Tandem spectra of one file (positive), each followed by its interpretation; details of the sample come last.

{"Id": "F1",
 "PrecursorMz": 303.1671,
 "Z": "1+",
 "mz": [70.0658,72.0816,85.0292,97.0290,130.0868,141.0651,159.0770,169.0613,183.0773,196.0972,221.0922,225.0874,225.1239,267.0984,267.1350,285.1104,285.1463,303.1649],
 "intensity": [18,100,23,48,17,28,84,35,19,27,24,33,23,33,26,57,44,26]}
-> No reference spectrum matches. No formula scored well. Low-mass fragments fit 169.0613 C7H9N2O3+, 159.0770 C6H11N2O3+, 130.0868 C6H12NO2+, 97.0290 C5H5O2+, 85.0292 C4H5O2+, 70.0658 C4H8N+. Possible markers: 70.0658 (proline immonium). It comes off at 4.6 min.

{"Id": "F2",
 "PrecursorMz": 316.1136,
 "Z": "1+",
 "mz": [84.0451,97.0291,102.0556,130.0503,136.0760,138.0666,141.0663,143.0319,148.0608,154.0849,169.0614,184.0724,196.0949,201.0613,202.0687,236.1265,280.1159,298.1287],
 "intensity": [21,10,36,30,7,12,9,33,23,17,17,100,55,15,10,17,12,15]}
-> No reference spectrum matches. Ranked ion formulas (unconfirmed): C12H18N3O7+ 0.71. Top candidate: [M+H]+ of C12H17N3O7. Assuming C12H18N3O7+: fragment formulas: 202.0687 C3H12N3O7+, 184.0724 C7H10N3O3+, 169.0614 C7H9N2O3+, 148.0608 C5H10NO4+, 141.0663 C6H9N2O2+, 138.0666 C6H8N3O+, 136.0760 C8H10NO+, 130.0503 C5H8NO3+, 102.0556 C4H8NO2+, 97.0291 C5H5O2+, 84.0451 C4H6NO+. Mass differences fit C5H8O4 to 184.0724. It comes off at 4.6 min.

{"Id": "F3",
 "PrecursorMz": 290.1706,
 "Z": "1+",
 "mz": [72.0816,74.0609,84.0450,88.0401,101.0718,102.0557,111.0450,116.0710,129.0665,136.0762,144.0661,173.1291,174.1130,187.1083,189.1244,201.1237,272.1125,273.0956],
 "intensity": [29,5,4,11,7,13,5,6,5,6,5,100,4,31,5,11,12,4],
 "ion": ["C4H10N+","C3H8NO+","C4H6NO+","C3H6NO2+","C4H9N2O+","C4H8NO2+","C6H7O2+","C5H10NO2+","C5H9N2O2+","C8H10NO+","C6H10NO3+","C8H17N2O2+","C8H16NO3+","C8H15N2O3+","C8H17N2O3+","C9H17N2O3+","",""]}
-> Tentative composition C12H24N3O5+. It comes off at 4.7 min.
Candidates for C12H23N3O5 [M+H]+, with the chance of each: 15% Thr-Val-Ala, CC(NC(=O)C(NC(=O)C(N)C(C)O)C(C)C)C(=O)O | 5% Val-Thr-Ala, CC(NC(=O)C(NC(=O)C(N)C(C)C)C(C)O)C(=O)O | 4% Ser-Leu-Ala, CC(C)CC(NC(=O)C(N)CO)C(=O)NC(C)C(=O)O | 76% none of these

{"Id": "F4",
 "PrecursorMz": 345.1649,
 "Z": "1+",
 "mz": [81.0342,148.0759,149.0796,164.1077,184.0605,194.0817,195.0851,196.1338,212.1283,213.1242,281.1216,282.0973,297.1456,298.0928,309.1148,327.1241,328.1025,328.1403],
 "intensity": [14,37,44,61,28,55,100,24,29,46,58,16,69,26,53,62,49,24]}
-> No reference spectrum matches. No formula scored well. Mass differences fit NH3 to 328.1403, C5H8O4 to 213.1242. Low-mass fragments fit 164.1077 C10H14NO+, 148.0759 C9H10NO+, 81.0342 C5H5O+. It comes off at 4.6 min.

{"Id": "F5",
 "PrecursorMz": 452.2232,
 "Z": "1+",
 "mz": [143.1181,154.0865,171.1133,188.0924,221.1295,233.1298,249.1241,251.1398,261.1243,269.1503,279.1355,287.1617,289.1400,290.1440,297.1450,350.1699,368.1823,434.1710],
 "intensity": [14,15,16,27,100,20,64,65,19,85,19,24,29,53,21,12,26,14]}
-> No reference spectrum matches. No formula scored well. Low-mass fragments fit 171.1133 C8H15N2O2+, 154.0865 C8H12NO2+, 143.1181 C7H15N2O+. It comes off at 4.6 min.

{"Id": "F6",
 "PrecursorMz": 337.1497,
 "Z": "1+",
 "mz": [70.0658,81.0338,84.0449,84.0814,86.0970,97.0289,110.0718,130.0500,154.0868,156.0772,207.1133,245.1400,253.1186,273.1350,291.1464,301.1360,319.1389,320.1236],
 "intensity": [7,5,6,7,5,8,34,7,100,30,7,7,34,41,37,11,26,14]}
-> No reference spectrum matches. Ranked ion formulas (unconfirmed): C15H21N4O5+ 0.87. Top candidate: [M+H]+ of C15H20N4O5. Assuming C15H21N4O5+: main product ions: 291.1464 C14H19N4O3+, 273.1350 C14H17N4O2+, 253.1186 C12H17N2O4+, 207.1133 C11H15N2O2+, 156.0772 C6H10N3O2+, 154.0868 C8H12NO2+, 130.0500 C5H8NO3+, 110.0718 C5H8N3+, 97.0289 C5H5O2+, 86.0970 C5H12N+, 84.0814 C5H10N+, 84.0449 C4H6NO+, 81.0338 C5H5O+, 70.0658 C4H8N+. Mass differences fit NH3 to 320.1236, CH2O2 to 291.1464, CH2O2 + H2O to 273.1350. It comes off at 4.6 min.

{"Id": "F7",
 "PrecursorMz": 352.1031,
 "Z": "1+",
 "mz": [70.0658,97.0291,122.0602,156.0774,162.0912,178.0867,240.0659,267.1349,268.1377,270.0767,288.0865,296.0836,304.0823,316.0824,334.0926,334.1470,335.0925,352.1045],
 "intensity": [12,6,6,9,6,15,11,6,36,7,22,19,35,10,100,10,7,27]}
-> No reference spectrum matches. No formula scored well. Mass differences fit 2 H2O to 316.0824. Low-mass fragments fit 156.0774 C6H10N3O2+, 122.0602 C7H8NO+, 97.0291 C5H5O2+, 70.0658 C4H8N+. It comes off at 4.6 min.

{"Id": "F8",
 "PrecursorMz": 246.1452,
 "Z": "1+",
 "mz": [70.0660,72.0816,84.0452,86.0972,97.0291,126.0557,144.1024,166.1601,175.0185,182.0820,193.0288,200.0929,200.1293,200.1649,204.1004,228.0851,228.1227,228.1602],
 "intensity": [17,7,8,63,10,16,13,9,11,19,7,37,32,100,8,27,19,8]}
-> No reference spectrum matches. No formula scored well. Low-mass fragments fit 144.1024 C7H14NO2+, 126.0557 C6H8NO2+, 97.0291 C5H5O2+, 86.0972 C5H12N+, 84.0452 C4H6NO+, 72.0816 C4H10N+. Possible markers: 86.0972 (leucine or isoleucine immonium). It comes off at 4.6 min.

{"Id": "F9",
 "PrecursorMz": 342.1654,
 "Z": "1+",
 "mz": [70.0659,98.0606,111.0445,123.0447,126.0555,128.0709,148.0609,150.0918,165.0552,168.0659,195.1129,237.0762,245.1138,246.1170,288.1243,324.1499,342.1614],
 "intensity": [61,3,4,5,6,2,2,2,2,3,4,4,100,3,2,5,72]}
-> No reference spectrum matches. Ranked ion formulas (unconfirmed): C15H24N3O6+ 0.43. Low-mass fragments fit 126.0555 C6H8NO2+, 123.0447 C7H7O2+, 70.0659 C4H8N+. Possible markers: 70.0659 (proline immonium). It comes off at 4.6 min.

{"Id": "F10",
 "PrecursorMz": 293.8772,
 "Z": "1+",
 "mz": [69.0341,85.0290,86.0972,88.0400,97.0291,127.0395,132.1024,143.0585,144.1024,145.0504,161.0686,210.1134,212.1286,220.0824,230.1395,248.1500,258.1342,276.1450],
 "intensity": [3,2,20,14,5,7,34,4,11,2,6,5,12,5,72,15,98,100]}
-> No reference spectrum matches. No formula scored well. Low-mass fragments fit 88.0400 C3H6NO2+, 86.0972 C5H12N+. Possible markers: 86.0972 (leucine or isoleucine immonium). It comes off at 4.6 min.

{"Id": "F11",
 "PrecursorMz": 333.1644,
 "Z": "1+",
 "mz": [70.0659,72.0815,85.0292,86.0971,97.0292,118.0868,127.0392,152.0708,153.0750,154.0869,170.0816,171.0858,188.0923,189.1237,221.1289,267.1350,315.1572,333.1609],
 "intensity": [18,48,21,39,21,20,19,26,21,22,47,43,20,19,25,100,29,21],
 "ion": ["C4H8N+","C4H10N+","C4H5O2+","C5H12N+","C5H5O2+","C5H12NO2+","C6H7O3+","C8H10NO2+","","C8H12NO2+","C8H12NO3+","","C8H14NO4+","C8H17N2O3+","C12H17N2O2+","C13H19N2O4+","C14H23N2O6+",""]}
-> Tentative composition C14H25N2O7+. It comes off at 4.6 min.

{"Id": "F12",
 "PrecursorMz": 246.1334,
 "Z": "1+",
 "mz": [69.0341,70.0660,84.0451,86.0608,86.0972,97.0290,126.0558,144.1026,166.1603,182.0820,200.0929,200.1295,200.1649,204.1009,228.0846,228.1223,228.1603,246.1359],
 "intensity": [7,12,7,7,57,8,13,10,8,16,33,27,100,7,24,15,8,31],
 "ion": ["C4H5O+","C4H8N+","C4H6NO+","C4H8NO+","C5H12N+","C5H5O2+","C6H8NO2+","C7H14NO2+","","C9H12NO3+","C9H14NO4+","C10H18NO3+","","","","","","C11H20NO5+ precursor"]}
-> Composition C11H20NO5+; not identified further. Likely class: Carboxylic acids and derivatives. It comes off at 4.6 min.

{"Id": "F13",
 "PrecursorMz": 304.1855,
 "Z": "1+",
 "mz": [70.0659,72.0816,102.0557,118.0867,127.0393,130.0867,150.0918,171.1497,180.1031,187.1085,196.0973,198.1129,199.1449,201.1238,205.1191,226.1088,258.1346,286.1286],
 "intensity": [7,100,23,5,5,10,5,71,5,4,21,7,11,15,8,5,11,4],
 "ion": ["C4H8N+","C4H10N+","C4H8NO2+","C5H12NO2+","C6H7O3+","C6H12NO2+","C9H12NO+","C9H19N2O+","C10H14NO2+","C8H15N2O3+","C10H14NO3+","C10H16NO3+","C10H19N2O2+","C9H17N2O3+","C8H17N2O4+","C11H16NO4+","C12H20NO5+",""]}
-> Likely formula C13H25N3O5 ([M+H]+, ion C13H26N3O5+). It comes off at 4.7 min.

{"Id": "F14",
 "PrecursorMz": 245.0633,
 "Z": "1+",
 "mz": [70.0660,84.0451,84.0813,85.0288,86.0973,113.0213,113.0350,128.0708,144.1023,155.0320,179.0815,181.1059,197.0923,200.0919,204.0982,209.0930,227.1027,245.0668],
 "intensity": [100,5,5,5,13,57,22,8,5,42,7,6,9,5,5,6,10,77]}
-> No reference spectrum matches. No formula scored well. Mass differences fit C5H8O4 to 113.0213. Low-mass fragments fit 113.0350 C4H5N2O2+, 84.0451 C4H6NO+. It comes off at 4.6 min.

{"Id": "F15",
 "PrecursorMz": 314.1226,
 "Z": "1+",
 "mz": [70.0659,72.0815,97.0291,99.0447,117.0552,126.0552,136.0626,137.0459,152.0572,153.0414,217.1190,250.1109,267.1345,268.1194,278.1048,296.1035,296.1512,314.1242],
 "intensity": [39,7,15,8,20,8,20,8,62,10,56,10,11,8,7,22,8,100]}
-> Tentative composition C14H20NO7+. The call may need more than this one scan. It comes off at 4.6 min.

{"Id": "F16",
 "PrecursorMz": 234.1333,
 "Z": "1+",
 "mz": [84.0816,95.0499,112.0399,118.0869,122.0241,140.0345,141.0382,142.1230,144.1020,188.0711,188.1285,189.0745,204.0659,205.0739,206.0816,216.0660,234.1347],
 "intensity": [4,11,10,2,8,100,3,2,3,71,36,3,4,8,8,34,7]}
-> Composition C10H20NO5+; not identified further. Much of the strong signal is not assigned to this ion. It comes off at 4.6 min.

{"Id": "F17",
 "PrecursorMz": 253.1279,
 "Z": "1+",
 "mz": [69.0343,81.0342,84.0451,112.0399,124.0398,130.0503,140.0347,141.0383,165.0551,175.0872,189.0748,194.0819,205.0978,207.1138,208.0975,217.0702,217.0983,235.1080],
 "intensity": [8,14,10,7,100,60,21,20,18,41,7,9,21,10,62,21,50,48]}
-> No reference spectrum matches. No formula scored well. Low-mass fragments fit 130.0503 C5H8NO3+, 112.0399 C5H6NO2+, 84.0451 C4H6NO+, 81.0342 C5H5O+, 69.0343 C4H5O+. It comes off at 4.7 min.

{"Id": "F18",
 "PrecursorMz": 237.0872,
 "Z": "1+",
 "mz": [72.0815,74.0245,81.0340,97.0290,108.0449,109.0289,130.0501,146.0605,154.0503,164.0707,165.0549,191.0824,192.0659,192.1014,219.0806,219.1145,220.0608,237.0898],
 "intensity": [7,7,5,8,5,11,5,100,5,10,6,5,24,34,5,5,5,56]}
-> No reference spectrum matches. No formula scored well. Mass differences fit CH3NO to 192.0659. Low-mass fragments fit 130.0501 C5H8NO3+, 109.0289 C6H5O2+, 108.0449 C6H6NO+, 97.0290 C5H5O2+, 74.0245 C2H4NO2+, 72.0815 C4H10N+. It comes off at 4.6 min.

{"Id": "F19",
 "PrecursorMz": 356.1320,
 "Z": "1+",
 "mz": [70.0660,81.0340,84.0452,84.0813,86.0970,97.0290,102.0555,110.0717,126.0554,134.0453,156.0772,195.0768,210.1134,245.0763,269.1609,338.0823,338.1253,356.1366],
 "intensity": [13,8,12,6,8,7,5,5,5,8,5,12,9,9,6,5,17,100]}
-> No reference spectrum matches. No formula scored well. Low-mass fragments fit 156.0772 C6H10N3O2+, 126.0554 C6H8NO2+, 110.0717 C5H8N3+, 102.0555 C4H8NO2+, 97.0290 C5H5O2+, 86.0970 C5H12N+, 84.0813 C5H10N+, 84.0452 C4H6NO+, 81.0340 C5H5O+. Possible markers: 110.0717 (histidine immonium), 86.0970 (leucine or isoleucine immonium), 84.0813 (lysine or pipecolate immonium). It comes off at 4.6 min.

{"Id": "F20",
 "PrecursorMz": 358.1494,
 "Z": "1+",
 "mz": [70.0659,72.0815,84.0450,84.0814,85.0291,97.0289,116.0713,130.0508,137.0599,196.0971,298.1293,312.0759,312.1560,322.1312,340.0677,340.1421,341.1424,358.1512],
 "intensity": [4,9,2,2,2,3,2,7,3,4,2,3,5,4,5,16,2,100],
 "ion": ["C4H8N+","C4H10N+","C4H6NO+","C5H10N+","C4H5O2+","C5H5O2+","C5H10NO2+","C5H8NO3+","C8H9O2+","C10H14NO3+","C14H20NO6+","","","","","","","C16H24NO8+ precursor"]}
-> Tentative composition C16H24NO8+. It comes off at 4.6 min.

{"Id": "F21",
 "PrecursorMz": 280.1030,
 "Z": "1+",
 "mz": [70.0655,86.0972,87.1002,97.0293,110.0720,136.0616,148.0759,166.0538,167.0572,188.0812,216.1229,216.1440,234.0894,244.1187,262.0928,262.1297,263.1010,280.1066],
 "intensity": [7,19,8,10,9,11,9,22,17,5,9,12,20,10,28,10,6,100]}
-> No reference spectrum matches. No formula scored well. Mass differences fit H2O to 262.0928. Low-mass fragments fit 167.0572 C6H7N4O2+, 110.0720 C5H8N3+, 97.0293 C5H5O2+, 86.0972 C5H12N+, 70.0655 C4H8N+. Possible markers: 110.0720 (histidine immonium), 86.0972 (leucine or isoleucine immonium), 70.0655 (proline immonium). It comes off at 4.6 min.

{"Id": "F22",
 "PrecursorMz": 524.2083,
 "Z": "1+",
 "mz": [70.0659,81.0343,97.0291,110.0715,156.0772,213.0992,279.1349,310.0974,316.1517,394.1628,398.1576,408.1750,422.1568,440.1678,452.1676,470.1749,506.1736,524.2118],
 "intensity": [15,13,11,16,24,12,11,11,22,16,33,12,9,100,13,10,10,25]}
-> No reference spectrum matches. No formula scored well. Low-mass fragments fit 156.0772 C6H10N3O2+, 110.0715 C5H8N3+, 97.0291 C5H5O2+, 81.0343 C5H5O+, 70.0659 C4H8N+. Possible markers: 110.0715 (histidine immonium), 70.0659 (proline immonium). It comes off at 4.6 min.

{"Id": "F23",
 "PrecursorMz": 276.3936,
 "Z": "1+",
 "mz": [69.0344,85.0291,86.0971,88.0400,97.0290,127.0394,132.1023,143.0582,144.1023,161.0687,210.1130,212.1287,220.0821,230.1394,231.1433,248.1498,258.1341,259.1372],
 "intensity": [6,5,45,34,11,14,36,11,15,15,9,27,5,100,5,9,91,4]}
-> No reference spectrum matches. No formula scored well. It comes off at 4.6 min.

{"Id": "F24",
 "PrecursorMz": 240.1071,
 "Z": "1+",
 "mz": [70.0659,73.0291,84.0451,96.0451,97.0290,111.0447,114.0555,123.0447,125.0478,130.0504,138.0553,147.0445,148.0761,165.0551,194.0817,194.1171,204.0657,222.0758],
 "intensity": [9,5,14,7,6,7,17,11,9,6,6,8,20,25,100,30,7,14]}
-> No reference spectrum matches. No formula scored well. Low-mass fragments fit 138.0553 C7H8NO2+, 123.0447 C7H7O2+, 114.0555 C5H8NO2+, 111.0447 C6H7O2+, 97.0290 C5H5O2+, 96.0451 C5H6NO+, 84.0451 C4H6NO+, 73.0291 C3H5O2+, 70.0659 C4H8N+. It comes off at 4.6 min.

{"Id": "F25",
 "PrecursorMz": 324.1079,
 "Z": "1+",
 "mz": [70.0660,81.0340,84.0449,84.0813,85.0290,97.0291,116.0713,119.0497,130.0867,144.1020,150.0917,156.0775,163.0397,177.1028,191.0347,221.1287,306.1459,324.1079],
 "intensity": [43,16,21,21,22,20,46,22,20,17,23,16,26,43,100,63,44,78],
 "ion": ["C4H8N+","C5H5O+","C4H6NO+","C5H10N+","C4H5O2+","C5H5O2+","C5H10NO2+","C8H7O+","C6H12NO2+","C7H14NO2+","C9H12NO+","","C9H7O3+","","C10H7O4+","","","C15H18NO7+ precursor"]}
-> Tentative composition C15H18NO7+. The call may need more than this one scan. It comes off at 4.6 min.

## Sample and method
Source given for the study: cereal vinegar sediment (food)
Mass spectrometer: Q Exactive HF-X
Run details: extract: 80% methanol; method: positive mode, HSS T3, Q Exactive HF-X; material: cereal vinegar sediment
Data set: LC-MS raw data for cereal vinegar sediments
Tags: cereal vinegar sediment, LC-MS
Repository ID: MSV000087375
